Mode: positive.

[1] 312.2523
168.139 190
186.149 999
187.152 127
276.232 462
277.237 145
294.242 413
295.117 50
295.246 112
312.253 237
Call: Ion C18H34NO3+, likely [M+H]+ of C18H33NO3; structure open. Confidence 0.84. Observed at 297 s.
Peaks:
  312.253 C18H34NO3+ (precursor)
  294.242 C18H32NO2+ (H2O lost)
  276.232 C18H30NO+ (2 H2O lost)
  186.149 C10H20NO2+
  168.139 C10H18NO+

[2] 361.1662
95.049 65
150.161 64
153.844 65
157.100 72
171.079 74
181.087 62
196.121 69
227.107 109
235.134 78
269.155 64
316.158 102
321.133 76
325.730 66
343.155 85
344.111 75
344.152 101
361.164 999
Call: The ion is C20H25O6+. This scan alone may not settle the call. Confidence 0.94. Observed at 295 s.
Peaks:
  361.164 C20H25O6+ (precursor)
  343.155 C20H23O5+ (H2O lost)
  321.133 C17H21O6+ (C3H4 lost)
  269.155 C18H21O2+ (C2H4O4 lost)
  235.134 C14H19O3+
  227.107 C15H15O2+
  181.087 C10H13O3+
  171.079 C12H11O+
  157.100 C12H13+
  95.049 C6H7O+

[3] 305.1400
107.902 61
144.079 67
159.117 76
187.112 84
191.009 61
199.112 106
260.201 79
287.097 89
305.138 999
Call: Tentative composition C17H21O5+. This scan alone may not settle the call. Confidence 0.63. Observed at 263 s.
Peaks:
  305.138 C17H21O5+ (precursor)
  199.112 C14H15O+
  187.112 C13H15O+
  159.117 C12H15+

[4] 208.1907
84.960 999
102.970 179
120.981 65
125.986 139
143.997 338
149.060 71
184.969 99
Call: Likely inorganic or metal-containing ion. This scan alone may not settle the call. Confidence 0.78. Observed at 292 s.

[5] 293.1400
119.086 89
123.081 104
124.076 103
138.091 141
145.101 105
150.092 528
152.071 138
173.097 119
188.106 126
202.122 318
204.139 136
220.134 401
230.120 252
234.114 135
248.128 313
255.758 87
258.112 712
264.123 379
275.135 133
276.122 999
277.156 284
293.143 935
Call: Reads as calcium adduct ion (CaC13H23N3O2+). Confidence 0.54. Observed at 259 s.

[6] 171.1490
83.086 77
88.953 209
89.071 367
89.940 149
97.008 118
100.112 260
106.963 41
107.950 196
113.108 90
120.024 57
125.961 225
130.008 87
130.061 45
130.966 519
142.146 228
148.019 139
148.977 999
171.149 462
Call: Ion C9H19N2O+, likely [M+H]+ of C9H18N2O; structure open. Much of the strong signal is not assigned to this ion. Observed at 294 s.

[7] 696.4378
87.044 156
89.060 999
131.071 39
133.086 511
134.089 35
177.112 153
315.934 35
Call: [M+NH4]+ of C30H62O16, probably HO-PEG15-OH, OCCOCCOCCOCCOCCOCCOCCOCCOCCOCCOCCOCCOCCOCCOCCO. Likely class: Organooxygen compounds. Confidence 0.89. Observed at 292 s.
Possible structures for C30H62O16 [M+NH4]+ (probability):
  HO-PEG15-OH, OCCOCCOCCOCCOCCOCCOCCOCCOCCOCCOCCOCCOCCOCCOCCO (0.89)
  something else (0.11)
Peaks:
  177.112 C8H17O4+ (piece *CCOCCOCCOCCO)
  133.086 C6H13O3+ (piece *CCOCCOCCO)
  89.060 C4H9O2+ (piece *CCOCCO)
  87.044 C4H7O2+

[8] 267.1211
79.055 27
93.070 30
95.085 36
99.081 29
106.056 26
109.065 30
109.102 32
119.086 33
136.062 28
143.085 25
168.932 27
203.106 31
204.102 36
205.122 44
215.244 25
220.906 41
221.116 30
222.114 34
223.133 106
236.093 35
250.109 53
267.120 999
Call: Precursor loses CO2 to 223.133, CH2O2 to 221.116, CH2O2 + H2O to 203.106. No confident formula. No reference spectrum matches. Observed at 262 s.

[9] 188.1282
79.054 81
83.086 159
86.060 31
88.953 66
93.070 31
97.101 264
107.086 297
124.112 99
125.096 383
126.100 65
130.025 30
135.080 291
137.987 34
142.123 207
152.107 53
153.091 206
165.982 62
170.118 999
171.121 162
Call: [M+H]+ of C9H17NO3; best candidate, uncertain: 9-amino-9-oxononanoic acid, NC(=O)CCCCCCCC(=O)O. Likely class: Fatty Acyls. Confidence 0.51. Observed at 247 s.
Possible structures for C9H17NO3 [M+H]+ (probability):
  9-amino-9-oxononanoic acid, NC(=O)CCCCCCCC(=O)O (0.51)
  8-amino-7-oxononanoic acid, CC(N)C(=O)CCCCCC(=O)O (0.07)
  8-amino-2-methyl-8-oxooctanoic acid, CC(CCCCCC(N)=O)C(=O)O (0.05)
  something else (0.37)
Peaks:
  170.118 C9H16NO2+ (H2O lost)
  153.091 C9H13O2+ (H2O + NH3 lost)
  152.107 C9H14NO+ (2 H2O lost)
  142.123 C8H16NO+ (CH2O2 lost)
  135.080 C9H11O+ (2 H2O + NH3 lost)
  125.096 C8H13O+ (CH5NO2 lost)
  124.112 C8H14N+ (CH2O2 + H2O lost)
  107.086 C8H11+ (CH7NO3 lost)
  97.101 C7H13+ (C2H5NO3 lost)
  83.086 C6H11+
  79.054 C6H7+

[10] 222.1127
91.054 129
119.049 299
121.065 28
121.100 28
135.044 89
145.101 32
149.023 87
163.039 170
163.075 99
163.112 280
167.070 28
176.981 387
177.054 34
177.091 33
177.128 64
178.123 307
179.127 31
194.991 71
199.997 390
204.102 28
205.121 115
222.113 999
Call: Tentative composition C12H16NO3+. Confidence 0.79. Observed at 287 s.
Peaks:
  222.113 C12H16NO3+ (precursor)
  204.102 C12H14NO2+ (H2O lost)
  178.123 C11H16NO+ (CO2 lost)
  177.091 C11H13O2+ (CH3NO lost)
  177.054 C10H9O3+ (C2H7N lost)
  167.070 C9H11O3+ (C3H5N lost)
  163.112 C11H15O+ (CHNO2 lost)
  163.075 C10H11O2+ (C2H5NO lost)
  163.039 C9H7O3+ (C3H9N lost)
  149.023 C8H5O3+ (C4H11N lost)
  145.101 C11H13+ (CH3NO3 lost)
  135.044 C8H7O2+ (C4H9NO lost)
  121.100 C9H13+
  121.065 C8H9O+
  119.049 C8H7O+
  91.054 C7H7+

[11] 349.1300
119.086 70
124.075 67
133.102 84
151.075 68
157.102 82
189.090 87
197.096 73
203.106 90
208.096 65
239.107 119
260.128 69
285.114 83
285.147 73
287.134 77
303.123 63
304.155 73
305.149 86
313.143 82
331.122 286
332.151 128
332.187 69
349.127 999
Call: Tentative composition C18H21O7+. This scan alone may not settle the call. Observed at 246 s.

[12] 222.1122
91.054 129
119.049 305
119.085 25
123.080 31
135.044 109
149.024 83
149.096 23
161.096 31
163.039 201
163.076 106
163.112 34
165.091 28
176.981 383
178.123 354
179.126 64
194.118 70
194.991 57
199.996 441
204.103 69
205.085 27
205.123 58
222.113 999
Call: Tentative composition C12H16NO3+. Confidence 0.69. Observed at 246 s.
Peaks:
  222.113 C12H16NO3+ (precursor)
  205.085 C12H13O3+ (NH3 lost)
  204.103 C12H14NO2+ (H2O lost)
  194.118 C11H16NO2+ (CO lost)
  178.123 C11H16NO+ (CO2 lost)
  165.091 C10H13O2+ (C2H3NO lost)
  163.112 C11H15O+ (CHNO2 lost)
  163.076 C10H11O2+ (C2H5NO lost)
  163.039 C9H7O3+ (C3H9N lost)
  161.096 C11H13O+ (CH3NO2 lost)
  149.096 C10H13O+ (C2H3NO2 lost)
  149.024 C8H5O3+ (C4H11N lost)
  135.044 C8H7O2+ (C4H9NO lost)
  123.080 C8H11O+ (C4H5NO2 lost)
  119.085 C9H11+
  119.049 C8H7O+
  91.054 C7H7+

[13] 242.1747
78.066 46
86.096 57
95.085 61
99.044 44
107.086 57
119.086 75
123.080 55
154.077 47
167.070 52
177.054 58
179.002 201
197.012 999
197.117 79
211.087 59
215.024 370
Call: Tentative composition C13H24NO3+. This scan alone may not settle the call. Much of the strong signal is not assigned to this ion. Observed at 290 s.

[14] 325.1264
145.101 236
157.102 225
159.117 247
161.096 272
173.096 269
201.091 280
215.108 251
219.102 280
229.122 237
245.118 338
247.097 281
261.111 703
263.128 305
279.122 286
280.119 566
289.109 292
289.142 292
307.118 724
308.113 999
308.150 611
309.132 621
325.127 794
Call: Tentative composition C16H21O7+. Confidence 0.57. Observed at 261 s.
Peaks:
  325.127 C16H21O7+ (precursor)
  307.118 C16H19O6+ (H2O lost)
  289.109 C16H17O5+ (2 H2O lost)
  279.122 C15H19O5+ (CH2O2 lost)
  263.128 C15H19O4+ (CH2O3 lost)
  261.111 C15H17O4+ (CH2O2 + H2O lost)
  247.097 C14H15O4+ (C2H6O3 lost)
  245.118 C15H17O3+ (CH4O4 lost)
  229.122 C15H17O2+ (CH4O5 lost)
  219.102 C13H15O3+
  215.108 C14H15O2+
  201.091 C13H13O2+
  173.096 C12H13O+
  161.096 C11H13O+
  159.117 C12H15+
  157.102 C12H13+
  145.101 C11H13+

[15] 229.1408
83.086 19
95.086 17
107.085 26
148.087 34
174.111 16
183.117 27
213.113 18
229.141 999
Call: Ion C10H22NaO4+, likely [M+Na]+ of C10H22O4; structure open. Likely class: Organooxygen compounds. Another ion of the same compound would help confirm this. Confidence 0.87. Observed at 271 s.
Peaks:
  229.141 C10H22NaO4+ (precursor)
  107.085 C8H11+
  95.086 C7H11+
  83.086 C6H11+

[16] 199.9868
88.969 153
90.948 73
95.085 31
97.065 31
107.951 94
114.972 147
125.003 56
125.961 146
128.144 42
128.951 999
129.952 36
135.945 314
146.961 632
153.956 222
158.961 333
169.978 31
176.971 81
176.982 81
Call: Likely inorganic or metal-containing ion. Confidence 0.80. Observed at 267 s.

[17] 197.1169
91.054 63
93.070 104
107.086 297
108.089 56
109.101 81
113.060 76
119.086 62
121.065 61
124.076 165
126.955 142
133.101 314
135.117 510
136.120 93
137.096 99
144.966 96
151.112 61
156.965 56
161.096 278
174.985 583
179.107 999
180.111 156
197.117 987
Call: [M+H]+ of C11H16O3, probably Loliolide, CC1(C)CC(O)CC2(C)OC(=O)C=C12. Likely class: Benzofurans. Confidence 0.81. Observed at 296 s.
Possible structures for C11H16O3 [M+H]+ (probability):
  Loliolide, CC1(C)CC(O)CC2(C)OC(=O)C=C12 (0.81)
  something else (0.19)
Peaks:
  197.117 C11H17O3+ (precursor)
  179.107 C11H15O2+ (H2O lost)
  161.096 C11H13O+ (2 H2O lost)
  151.112 C10H15O+ (CH2O2 lost)
  137.096 C9H13O+ (C2H4O2 lost)
  135.117 C10H15+ (CH2O3 lost)
  133.101 C10H13+ (CH2O2 + H2O lost)
  121.065 C8H9O+ (C3H8O2 lost)
  119.086 C9H11+ (C2H6O3 lost)
  113.060 C6H9O2+ (C5H8O lost)
  109.101 C8H13+ (C3H4O3 lost)
  107.086 C8H11+ (C3H6O3 lost)
  93.070 C7H9+
  91.054 C7H7+

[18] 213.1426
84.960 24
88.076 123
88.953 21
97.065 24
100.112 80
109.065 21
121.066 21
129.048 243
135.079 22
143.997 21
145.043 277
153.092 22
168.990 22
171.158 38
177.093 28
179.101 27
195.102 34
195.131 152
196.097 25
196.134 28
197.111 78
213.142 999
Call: No confident formula. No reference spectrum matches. Observed at 285 s.

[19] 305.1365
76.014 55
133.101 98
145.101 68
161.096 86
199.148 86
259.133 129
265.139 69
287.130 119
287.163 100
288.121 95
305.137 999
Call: Tentative composition C17H21O5+. This scan alone may not settle the call. Confidence 0.71. Observed at 280 s.
Peaks:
  305.137 C17H21O5+ (precursor)
  287.130 C17H19O4+ (H2O lost)
  259.133 C16H19O3+ (CH2O2 lost)
  199.148 C15H19+
  161.096 C11H13O+
  145.101 C11H13+
  133.101 C10H13+

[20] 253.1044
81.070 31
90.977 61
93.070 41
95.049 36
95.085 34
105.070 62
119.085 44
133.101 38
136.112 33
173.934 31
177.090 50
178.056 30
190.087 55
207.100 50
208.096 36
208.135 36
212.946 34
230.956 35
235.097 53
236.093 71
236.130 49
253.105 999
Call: The ion is C11H18NaO5+. Another ion of the same compound would help confirm this. Observed at 255 s.

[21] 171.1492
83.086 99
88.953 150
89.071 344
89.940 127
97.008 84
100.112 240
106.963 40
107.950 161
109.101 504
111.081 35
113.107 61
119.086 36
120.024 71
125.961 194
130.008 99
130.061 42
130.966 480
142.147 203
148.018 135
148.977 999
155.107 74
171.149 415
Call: The ion is C9H19N2O+. This scan alone may not settle the call. Much of the strong signal is not assigned to this ion. Observed at 253 s.

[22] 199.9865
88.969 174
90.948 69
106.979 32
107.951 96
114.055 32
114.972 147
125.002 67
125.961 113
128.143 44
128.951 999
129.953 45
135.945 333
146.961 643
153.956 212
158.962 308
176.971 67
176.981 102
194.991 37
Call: Likely inorganic or metal-containing ion. Confidence 0.80. Observed at 246 s.

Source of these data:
Source given for the study: environmental samples
Mass spectrometer: Q Exactive
Preparation in this study: Seawater extracted on PPL solid-phase cartridges, eluted with methanol; LC-MS/MS in positive mode on a Q Exactive.
Method: positive mode
Extract: PPL solid-phase extraction
Material: seawater dissolved organic matter
Study: Marine DOM Hawaii K-Bay Survey
Tags: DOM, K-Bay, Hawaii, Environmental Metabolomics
